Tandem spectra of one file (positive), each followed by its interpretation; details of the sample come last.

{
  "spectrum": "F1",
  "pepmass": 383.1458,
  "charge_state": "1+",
  "peakList": [[52.9355, 5], [133.0856, 8, "C6H13O3+"], [139.0152, 13], [215.1272, 25, "C11H19O4+"], [216.1302, 10], [251.0674, 100, "C14H12NaO3+"], [293.0762, 9], [383.1463, 29, "precursor"]]
}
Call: Ion formula probably C20H24NaO6+. Confidence 0.71. Elutes at 2.4 min. Collision energy 27.5.

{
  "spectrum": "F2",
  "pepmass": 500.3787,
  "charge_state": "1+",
  "peakList": [[57.0338, 6, "C3H5O+"], [59.0494, 100, "C3H7O+"], [99.0802, 4], [101.0961, 3], [117.0908, 70, "C6H13O2+"], [157.1218, 11, "C9H17O2+"], [175.1324, 19, "C9H19O3+"], [233.1745, 3]]
}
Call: Likely PPG (8), CC(O)COC(C)COC(C)COC(C)COC(C)COC(C)COC(C)COC(C)CO (C24H50O9, [M+NH4]+). Likely class: Organooxygen compounds. Confidence 0.72. Elutes at 3.0 min. Collision energy 27.5.
Candidates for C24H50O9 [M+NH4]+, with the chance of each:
  PPG (8), CC(O)COC(C)COC(C)COC(C)COC(C)COC(C)COC(C)COC(C)CO 0.72
  CC(O)COC(C)COC(C)COC(C)COCC(C)OCC(C)OCC(C)OCC(C)O 0.06
  something else 0.22

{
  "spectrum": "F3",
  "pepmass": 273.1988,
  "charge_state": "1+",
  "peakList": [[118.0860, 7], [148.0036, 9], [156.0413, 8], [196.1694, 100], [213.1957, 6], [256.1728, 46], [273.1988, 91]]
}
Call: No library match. Candidate ion formulas, none certain: C14H29N2OS+ 0.33. Mass differences fit NH3 to 256.1728. Elutes at 2.4 min. Collision energy 27.5.

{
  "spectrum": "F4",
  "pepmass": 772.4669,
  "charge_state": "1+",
  "peakList": [[89.0595, 8, "C4H9O2+"], [197.1167, 4], [201.9325, 3], [215.1274, 100, "C11H19O4+"], [241.1422, 4], [259.1532, 12, "C13H23O5+"], [303.1787, 5, "C15H27O6+"]]
}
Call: Ion formula probably C36H70NO16+. Confidence 0.54. Elutes at 2.4 min. Collision energy 27.5.
Candidates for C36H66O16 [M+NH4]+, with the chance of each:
  O=C(O)CCCCCCCC(=O)OCCOCCOCCOCCOCCOCCOCCOCCOCCOC(=O)CCCCCCCC(=O)O (in silico) 0.15
  something else 0.85

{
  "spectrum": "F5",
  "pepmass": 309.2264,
  "peakList": [[57.0338, 5, "C3H5O+"], [59.0494, 100, "C3H7O+"], [76.0215, 6], [99.0804, 3], [117.0908, 27, "C6H13O2+"], [136.0615, 7], [162.0214, 5], [163.0249, 5], [175.1318, 3], [176.9991, 19], [179.0479, 3], [267.0486, 3]]
}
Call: Ion formula probably C15H33O6+. This spectrum alone may not be enough to confirm it. Confidence 0.84. The spectrum may be mixed. Elutes at 2.5 min. Collision energy 27.5.

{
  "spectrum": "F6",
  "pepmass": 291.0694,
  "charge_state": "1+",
  "peakList": [[159.0275, 100, "C5H4N4NaO+"], [250.1772, 7], [291.0679, 6, "precursor"]]
}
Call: Tentatively Inosine, O=c1nc[nH]c2c1ncn2C1OC(CO)C(O)C1O or a related isomer (C10H12N4O5, [M+Na]+). Confidence 0.52. Elutes at 3.0 min. Collision energy 27.5.
Candidates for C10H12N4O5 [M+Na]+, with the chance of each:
  Inosine, O=c1nc[nH]c2c1ncn2C1OC(CO)C(O)C1O 0.41
  O=c1ncn(C2OC(CO)C(O)C2O)c2nc[nH]c12 0.04
  O=c1nc2nc[nH]c2cn1C1OC(CO)C(O)C1O 0.03
  something else 0.52

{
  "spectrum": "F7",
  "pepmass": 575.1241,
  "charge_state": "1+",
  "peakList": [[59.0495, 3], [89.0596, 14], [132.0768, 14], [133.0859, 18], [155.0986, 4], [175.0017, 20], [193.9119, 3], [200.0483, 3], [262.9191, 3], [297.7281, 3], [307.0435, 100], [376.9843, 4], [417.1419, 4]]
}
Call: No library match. No formula scored well. Fragments with one fitting formula: 133.0859 C6H13O3+, 89.0596 C4H9O2+. Commonly read as 133.0859 (polyethylene glycol unit), though other structures fit. Elutes at 2.7 min. Collision energy 27.5.

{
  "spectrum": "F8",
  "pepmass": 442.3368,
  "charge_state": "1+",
  "peakList": [[57.0338, 7, "C3H5O+"], [59.0494, 100, "C3H7O+"], [99.0804, 4], [117.0908, 76, "C6H13O2+"], [169.9856, 3], [170.0322, 4], [174.8949, 3], [175.1326, 17, "C9H19O3+"], [185.9593, 8], [201.9336, 4], [339.2975, 12]]
}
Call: Likely PPG (7), CC(O)COC(C)COC(C)COC(C)COC(C)COC(C)COC(C)CO (C21H44O8, [M+NH4]+). Likely class: Organooxygen compounds. Confidence 0.84. Elutes at 2.8 min. Collision energy 27.5.
Candidates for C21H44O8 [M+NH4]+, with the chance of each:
  PPG (7), CC(O)COC(C)COC(C)COC(C)COC(C)COC(C)COC(C)CO 0.84
  CC(O)COCC(C)OCC(C)OCC(C)OCC(C)OCC(C)OCC(C)O 0.03
  something else 0.13

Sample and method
Instrument: Thermo Q Exactive Orbitrap
Sample metadata: method: positive mode; run type: pooled QC; genotype: CHCHD10 S55L Het; treatment: Control Diet; sample source: Heart; chromatography: Reversed phase; Imtakt Cadenza CD-C18 (150 x 2.1mm, 3um)
Title: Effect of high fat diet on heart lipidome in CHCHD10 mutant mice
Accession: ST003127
